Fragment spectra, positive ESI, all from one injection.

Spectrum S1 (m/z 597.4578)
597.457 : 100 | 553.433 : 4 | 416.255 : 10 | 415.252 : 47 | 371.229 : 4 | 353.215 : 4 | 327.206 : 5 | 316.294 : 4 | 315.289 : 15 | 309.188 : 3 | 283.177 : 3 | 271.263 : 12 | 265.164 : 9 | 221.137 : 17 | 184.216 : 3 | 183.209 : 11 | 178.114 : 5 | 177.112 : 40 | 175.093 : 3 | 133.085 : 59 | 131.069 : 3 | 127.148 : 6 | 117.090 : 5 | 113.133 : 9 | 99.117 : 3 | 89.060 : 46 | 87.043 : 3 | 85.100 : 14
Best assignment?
Likely formula C31H64O10 ([M+H]+, ion C31H65O10+). Class: Organooxygen compounds. RT 392 s.
Candidates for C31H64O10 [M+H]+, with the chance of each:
- 0.35 CCCCCCCCCCCCCOCCOCCOCCOCCOCCOCCOCCOCCOCCO
- 0.04 CCCCCCCCCCC(C)COCCOCCOCCOCCOCCOCCOCCOCCOCCO
- 0.04 CC(C)CCCCCCCCCCOCCOCCOCCOCCOCCOCCOCCOCCOCCO
- 0.03 CCCCCCCC(CCCCC)OCCOCCOCCOCCOCCOCCOCCOCCOCCO
- 0.54 something else
Annotated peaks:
- 597.457 C31H65O10+ (precursor)
- 415.252 C18H39O10+
- 353.215 C16H33O8+
- 315.289 C19H39O3+
- 309.188 C14H29O7+
- 271.263 C17H35O2+
- 265.164 C12H25O6+
- 221.137 C10H21O5+
- 183.209 C13H27+
- 177.112 C8H17O4+
- 133.085 C6H13O3+
- 131.069 C6H11O3+
- 127.148 C9H19+
- 117.090 C6H13O2+
- 113.133 C8H17+
- 99.117 C7H15+
- 89.060 C4H9O2+
- 85.100 C6H13+

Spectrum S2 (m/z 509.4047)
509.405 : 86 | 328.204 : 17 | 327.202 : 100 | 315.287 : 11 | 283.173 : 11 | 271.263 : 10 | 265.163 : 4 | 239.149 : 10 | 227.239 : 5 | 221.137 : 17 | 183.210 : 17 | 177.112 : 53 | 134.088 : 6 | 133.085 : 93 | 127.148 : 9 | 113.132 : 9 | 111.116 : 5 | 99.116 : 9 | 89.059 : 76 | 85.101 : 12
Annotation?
Likely formula C27H56O8 ([M+H]+, ion C27H57O8+). RT 394 s.
Candidates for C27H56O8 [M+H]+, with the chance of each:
- 0.27 CCCCCCCCCCCCCOCCOCCOCCOCCOCCOCCOCCO
- 0.11 CC(C)CCCCCCCCCCOCCOCCOCCOCCOCCOCCOCCO
- 0.62 something else
Annotated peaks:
- 509.405 C27H57O8+ (precursor)
- 315.287 C19H39O3+
- 283.173 C12H27O7+
- 265.163 C12H25O6+
- 239.149 C10H23O6+
- 183.210 C13H27+
- 127.148 C9H19+
- 113.132 C8H17+
- 111.116 C8H15+
- 99.116 C7H15+
- 85.101 C6H13+

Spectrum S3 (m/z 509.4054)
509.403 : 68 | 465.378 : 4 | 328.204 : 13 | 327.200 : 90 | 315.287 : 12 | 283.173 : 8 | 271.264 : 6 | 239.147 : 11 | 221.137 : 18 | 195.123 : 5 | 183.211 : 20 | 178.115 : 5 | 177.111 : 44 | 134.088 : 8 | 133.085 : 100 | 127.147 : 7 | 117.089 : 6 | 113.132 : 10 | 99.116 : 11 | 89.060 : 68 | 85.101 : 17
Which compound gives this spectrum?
Likely formula C27H56O8 ([M+H]+, ion C27H57O8+). RT 395 s.
Candidates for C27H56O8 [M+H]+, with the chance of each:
- 0.27 CCCCCCCCCCCCCOCCOCCOCCOCCOCCOCCOCCO
- 0.11 CC(C)CCCCCCCCCCOCCOCCOCCOCCOCCOCCOCCO
- 0.62 something else
Annotated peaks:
- 509.403 C27H57O8+ (precursor)
- 465.378 C25H53O7+ (loss of C2H4O)
- 327.200 C14H31O8+
- 315.287 C19H39O3+
- 283.173 C12H27O7+
- 239.147 C10H23O6+
- 127.147 C9H19+
- 113.132 C8H17+
- 99.116 C7H15+
- 85.101 C6H13+

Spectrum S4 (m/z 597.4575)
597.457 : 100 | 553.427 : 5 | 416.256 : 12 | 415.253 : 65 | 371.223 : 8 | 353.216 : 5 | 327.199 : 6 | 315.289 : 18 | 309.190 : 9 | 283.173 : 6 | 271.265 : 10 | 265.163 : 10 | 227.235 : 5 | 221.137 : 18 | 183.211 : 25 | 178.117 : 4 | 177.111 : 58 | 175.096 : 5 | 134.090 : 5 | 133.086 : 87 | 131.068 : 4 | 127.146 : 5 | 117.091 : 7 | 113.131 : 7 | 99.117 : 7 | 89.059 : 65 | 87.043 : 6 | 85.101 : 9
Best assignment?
Likely formula C31H64O10 ([M+H]+, ion C31H65O10+). Class: Organooxygen compounds. RT 399 s.
Candidates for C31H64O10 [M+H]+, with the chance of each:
- 0.35 CCCCCCCCCCCCCOCCOCCOCCOCCOCCOCCOCCOCCOCCO
- 0.04 CCCCCCCCCCC(C)COCCOCCOCCOCCOCCOCCOCCOCCOCCO
- 0.04 CC(C)CCCCCCCCCCOCCOCCOCCOCCOCCOCCOCCOCCOCCO
- 0.03 CCCCCCCC(CCCCC)OCCOCCOCCOCCOCCOCCOCCOCCOCCO
- 0.54 something else
Annotated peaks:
- 597.457 C31H65O10+ (precursor)
- 553.427 C29H61O9+ (loss of C2H4O)
- 415.253 C18H39O10+
- 353.216 C16H33O8+
- 327.199 C14H31O8+
- 315.289 C19H39O3+
- 309.190 C14H29O7+
- 283.173 C12H27O7+
- 265.163 C12H25O6+
- 227.235 C15H31O+
- 221.137 C10H21O5+
- 183.211 C13H27+
- 177.111 C8H17O4+
- 175.096 C8H15O4+
- 133.086 C6H13O3+
- 117.091 C6H13O2+
- 99.117 C7H15+
- 89.059 C4H9O2+
- 87.043 C4H7O2+
- 85.101 C6H13+

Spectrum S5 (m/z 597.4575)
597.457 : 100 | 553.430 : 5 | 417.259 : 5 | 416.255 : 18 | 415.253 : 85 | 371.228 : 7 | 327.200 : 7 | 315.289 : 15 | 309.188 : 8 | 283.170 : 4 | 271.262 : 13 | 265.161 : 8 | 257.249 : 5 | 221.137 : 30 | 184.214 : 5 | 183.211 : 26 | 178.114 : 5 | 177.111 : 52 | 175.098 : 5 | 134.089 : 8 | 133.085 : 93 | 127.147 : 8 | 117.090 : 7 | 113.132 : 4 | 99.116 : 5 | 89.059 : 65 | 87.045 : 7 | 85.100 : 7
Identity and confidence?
Likely formula C31H64O10 ([M+H]+, ion C31H65O10+). Class: Organooxygen compounds. RT 399 s.
Candidates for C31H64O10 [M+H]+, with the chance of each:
- 0.35 CCCCCCCCCCCCCOCCOCCOCCOCCOCCOCCOCCOCCOCCO
- 0.04 CCCCCCCCCCC(C)COCCOCCOCCOCCOCCOCCOCCOCCOCCO
- 0.04 CC(C)CCCCCCCCCCOCCOCCOCCOCCOCCOCCOCCOCCOCCO
- 0.03 CCCCCCCC(CCCCC)OCCOCCOCCOCCOCCOCCOCCOCCOCCO
- 0.54 something else
Annotated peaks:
- 597.457 C31H65O10+ (precursor)
- 553.430 C29H61O9+ (loss of C2H4O)
- 415.253 C18H39O10+
- 327.200 C14H31O8+
- 315.289 C19H39O3+
- 271.262 C17H35O2+
- 221.137 C10H21O5+
- 183.211 C13H27+
- 177.111 C8H17O4+
- 133.085 C6H13O3+
- 127.147 C9H19+
- 117.090 C6H13O2+
- 113.132 C8H17+
- 99.116 C7H15+
- 89.059 C4H9O2+

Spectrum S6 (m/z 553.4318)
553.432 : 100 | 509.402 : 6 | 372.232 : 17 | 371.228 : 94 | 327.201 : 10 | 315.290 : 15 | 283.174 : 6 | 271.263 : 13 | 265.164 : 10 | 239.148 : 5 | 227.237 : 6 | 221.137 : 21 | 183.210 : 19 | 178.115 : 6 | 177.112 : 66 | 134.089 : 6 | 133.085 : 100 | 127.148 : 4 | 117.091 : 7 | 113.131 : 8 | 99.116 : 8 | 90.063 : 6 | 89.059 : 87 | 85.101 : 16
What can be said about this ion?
Small ions: 133.085 C6H13O3+, 117.091 C6H13O2+, 113.131 C8H17+, 99.116 C7H15+, 89.059 C4H9O2+, 85.101 C6H13+. Commonly read as 133.085 (polyethylene glycol unit), 89.059 (polyethylene glycol unit), though other structures fit. No formula scored well. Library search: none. RT 400 s.

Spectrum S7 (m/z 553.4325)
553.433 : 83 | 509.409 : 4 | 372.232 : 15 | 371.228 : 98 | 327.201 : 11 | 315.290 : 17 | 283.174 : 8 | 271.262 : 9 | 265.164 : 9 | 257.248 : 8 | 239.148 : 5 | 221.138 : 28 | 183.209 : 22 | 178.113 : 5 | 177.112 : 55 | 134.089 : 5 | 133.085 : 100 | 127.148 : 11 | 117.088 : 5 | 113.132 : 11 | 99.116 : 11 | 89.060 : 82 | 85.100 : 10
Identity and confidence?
Small ions: 133.085 C6H13O3+, 127.148 C9H19+, 113.132 C8H17+, 99.116 C7H15+, 89.060 C4H9O2+, 85.100 C6H13+. Commonly read as 133.085 (polyethylene glycol unit), 89.060 (polyethylene glycol unit), though other structures fit. No formula scored well. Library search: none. RT 400 s.

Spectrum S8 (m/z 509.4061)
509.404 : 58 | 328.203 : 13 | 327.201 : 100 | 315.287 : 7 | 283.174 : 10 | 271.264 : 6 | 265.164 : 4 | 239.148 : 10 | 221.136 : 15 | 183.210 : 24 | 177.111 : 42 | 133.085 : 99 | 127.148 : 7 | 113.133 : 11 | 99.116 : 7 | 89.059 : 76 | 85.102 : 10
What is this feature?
Likely formula C27H56O8 ([M+H]+, ion C27H57O8+). RT 400 s.
Candidates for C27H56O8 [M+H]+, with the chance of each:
- 0.27 CCCCCCCCCCCCCOCCOCCOCCOCCOCCOCCOCCO
- 0.11 CC(C)CCCCCCCCCCOCCOCCOCCOCCOCCOCCOCCO
- 0.62 something else
Annotated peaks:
- 509.404 C27H57O8+ (precursor)
- 315.287 C19H39O3+
- 283.174 C12H27O7+
- 265.164 C12H25O6+
- 239.148 C10H23O6+
- 183.210 C13H27+
- 127.148 C9H19+
- 99.116 C7H15+
- 85.102 C6H13+

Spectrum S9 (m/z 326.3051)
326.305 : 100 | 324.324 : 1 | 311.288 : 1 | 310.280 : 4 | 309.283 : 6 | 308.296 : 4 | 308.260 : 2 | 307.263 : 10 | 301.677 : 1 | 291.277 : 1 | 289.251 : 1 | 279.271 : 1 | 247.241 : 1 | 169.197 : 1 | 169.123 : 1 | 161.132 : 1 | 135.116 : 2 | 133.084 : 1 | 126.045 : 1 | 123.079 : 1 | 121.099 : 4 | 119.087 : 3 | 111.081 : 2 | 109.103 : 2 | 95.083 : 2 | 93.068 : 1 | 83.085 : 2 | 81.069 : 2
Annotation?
The ion is C20H40NO2+. RT 406 s.

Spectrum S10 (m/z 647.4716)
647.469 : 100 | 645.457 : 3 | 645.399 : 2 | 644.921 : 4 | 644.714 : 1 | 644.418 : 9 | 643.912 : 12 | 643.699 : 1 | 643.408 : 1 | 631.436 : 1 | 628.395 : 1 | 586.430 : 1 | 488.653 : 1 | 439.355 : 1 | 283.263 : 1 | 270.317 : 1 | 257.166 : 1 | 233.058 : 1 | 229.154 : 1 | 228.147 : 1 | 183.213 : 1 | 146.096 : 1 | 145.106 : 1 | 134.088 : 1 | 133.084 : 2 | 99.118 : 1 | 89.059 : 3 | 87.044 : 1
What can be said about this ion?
Small ions: 146.096 C10H12N+, 89.059 C4H9O2+, 87.044 C4H7O2+. Commonly read as 89.059 (polyethylene glycol unit), though other structures fit. No formula scored well. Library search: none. RT 408 s.

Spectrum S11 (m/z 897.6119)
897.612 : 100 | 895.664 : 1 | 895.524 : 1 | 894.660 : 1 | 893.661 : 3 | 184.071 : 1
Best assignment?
Tentative composition C44H90NaO16+. Another ion of the same compound would help confirm this. RT 409 s.

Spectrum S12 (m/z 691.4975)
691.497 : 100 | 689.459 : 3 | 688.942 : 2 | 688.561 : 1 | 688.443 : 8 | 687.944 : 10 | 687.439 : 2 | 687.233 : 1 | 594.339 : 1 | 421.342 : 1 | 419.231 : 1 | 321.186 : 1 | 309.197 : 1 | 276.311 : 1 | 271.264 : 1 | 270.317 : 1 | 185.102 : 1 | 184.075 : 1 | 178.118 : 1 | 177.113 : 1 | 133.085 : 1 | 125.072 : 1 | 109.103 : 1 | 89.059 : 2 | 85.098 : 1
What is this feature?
Small ions: 133.085 C6H13O3+, 89.059 C4H9O2+. Commonly read as 89.059 (polyethylene glycol unit), though other structures fit. No formula scored well. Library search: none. RT 409 s.

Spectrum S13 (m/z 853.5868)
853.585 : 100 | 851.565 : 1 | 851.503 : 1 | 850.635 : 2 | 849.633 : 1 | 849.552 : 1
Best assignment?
Tentative composition C42H86NaO15+. Another ion of the same compound would help confirm this. RT 410 s.

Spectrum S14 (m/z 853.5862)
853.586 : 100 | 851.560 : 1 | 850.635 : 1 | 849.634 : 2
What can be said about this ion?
Tentative composition C42H86NaO15+. Another ion of the same compound would help confirm this. RT 411 s.

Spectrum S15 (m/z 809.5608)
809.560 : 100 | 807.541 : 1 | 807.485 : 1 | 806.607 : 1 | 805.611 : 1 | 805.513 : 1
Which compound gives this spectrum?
Tentative composition C40H82NaO14+. Another ion of the same compound would help confirm this. RT 411 s.

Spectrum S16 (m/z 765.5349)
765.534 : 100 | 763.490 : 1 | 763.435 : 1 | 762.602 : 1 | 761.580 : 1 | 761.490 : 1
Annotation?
Tentative composition C38H78NaO13+. Another ion of the same compound would help confirm this. RT 412 s.

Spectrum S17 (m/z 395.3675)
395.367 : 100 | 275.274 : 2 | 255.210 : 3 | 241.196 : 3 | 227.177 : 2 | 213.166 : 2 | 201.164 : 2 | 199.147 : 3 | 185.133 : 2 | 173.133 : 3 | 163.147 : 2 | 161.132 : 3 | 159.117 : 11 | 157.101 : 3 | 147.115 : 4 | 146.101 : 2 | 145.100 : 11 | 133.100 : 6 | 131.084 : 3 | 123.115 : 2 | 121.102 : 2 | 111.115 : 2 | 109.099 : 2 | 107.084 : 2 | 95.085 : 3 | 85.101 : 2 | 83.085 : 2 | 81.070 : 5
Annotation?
Tentative composition C29H47+. Class: Steroids and steroid derivatives. RT 413 s.
Candidates, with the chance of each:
- 0.19 Ikshusterol, CCC(CCC(C)C1CCC2C3C(O)C=C4CC(O)CCC4(C)C3CCC12C)C(C)C as [M+H-2H2O]+
- 0.04 Stigmast-4-ene-3,6-diol, CCC(CCC(C)C1CCC2C3CC(O)C4=CC(O)CCC4(C)C3CCC12C)C(C)C as [M+H-2H2O]+
- 0.04 CCC(CCC(C)C1CCC2C3C=CC4=CC=CCC4(C)C3CCC12C)C(C)C as [M+H]+
- 0.73 something else
Annotated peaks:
- 395.367 C29H47+ (precursor)
- 255.210 C19H27+
- 201.164 C15H21+
- 199.147 C15H19+
- 163.147 C12H19+
- 161.132 C12H17+
- 159.117 C12H15+
- 147.115 C11H15+
- 145.100 C11H13+
- 133.100 C10H13+
- 131.084 C10H11+
- 121.102 C9H13+
- 95.085 C7H11+
- 85.101 C6H13+
- 83.085 C6H11+
- 81.070 C6H9+

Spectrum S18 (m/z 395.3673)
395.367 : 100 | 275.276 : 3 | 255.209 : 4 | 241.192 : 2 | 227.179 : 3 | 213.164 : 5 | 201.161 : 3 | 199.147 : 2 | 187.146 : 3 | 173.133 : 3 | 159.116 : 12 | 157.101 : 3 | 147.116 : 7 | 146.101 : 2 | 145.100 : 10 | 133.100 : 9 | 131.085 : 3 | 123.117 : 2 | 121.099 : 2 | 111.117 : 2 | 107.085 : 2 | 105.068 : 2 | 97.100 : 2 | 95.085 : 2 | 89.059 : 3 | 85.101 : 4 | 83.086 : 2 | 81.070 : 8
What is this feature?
Tentative composition C29H47+. Class: Steroids and steroid derivatives. RT 414 s.
Candidates, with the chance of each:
- 0.19 Ikshusterol, CCC(CCC(C)C1CCC2C3C(O)C=C4CC(O)CCC4(C)C3CCC12C)C(C)C as [M+H-2H2O]+
- 0.04 Stigmast-4-ene-3,6-diol, CCC(CCC(C)C1CCC2C3CC(O)C4=CC(O)CCC4(C)C3CCC12C)C(C)C as [M+H-2H2O]+
- 0.04 CCC(CCC(C)C1CCC2C3C=CC4=CC=CCC4(C)C3CCC12C)C(C)C as [M+H]+
- 0.73 something else
Annotated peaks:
- 395.367 C29H47+ (precursor)
- 255.209 C19H27+
- 199.147 C15H19+
- 187.146 C14H19+
- 173.133 C13H17+
- 159.116 C12H15+
- 157.101 C12H13+
- 147.116 C11H15+
- 145.100 C11H13+
- 133.100 C10H13+
- 131.085 C10H11+
- 111.117 C8H15+
- 107.085 C8H11+
- 97.100 C7H13+
- 95.085 C7H11+
- 85.101 C6H13+
- 81.070 C6H9+

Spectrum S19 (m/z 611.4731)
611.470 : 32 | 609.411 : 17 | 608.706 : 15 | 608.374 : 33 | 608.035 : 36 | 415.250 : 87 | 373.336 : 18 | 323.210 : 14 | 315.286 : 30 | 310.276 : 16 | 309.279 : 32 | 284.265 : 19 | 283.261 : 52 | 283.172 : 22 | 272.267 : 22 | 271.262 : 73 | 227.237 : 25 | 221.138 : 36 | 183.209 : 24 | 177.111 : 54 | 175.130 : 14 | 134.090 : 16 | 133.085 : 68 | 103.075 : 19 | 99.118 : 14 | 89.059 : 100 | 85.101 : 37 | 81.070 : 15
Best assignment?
Likely formula C32H66O10 ([M+H]+, ion C32H67O10+). RT 418 s.
Candidates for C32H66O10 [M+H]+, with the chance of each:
- 0.21 CCCCCCCCCCCCCCOCCOCCOCCOCCOCCOCCOCCOCCOCCO
- 0.79 something else
Annotated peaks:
- 611.470 C32H67O10+ (precursor)
- 415.250 C18H39O10+
- 283.261 C18H35O2+
- 283.172 C12H27O7+
- 271.262 C17H35O2+
- 183.209 C13H27+
- 177.111 C8H17O4+
- 133.085 C6H13O3+
- 103.075 C5H11O2+
- 89.059 C4H9O2+
- 85.101 C6H13+
- 81.070 C6H9+
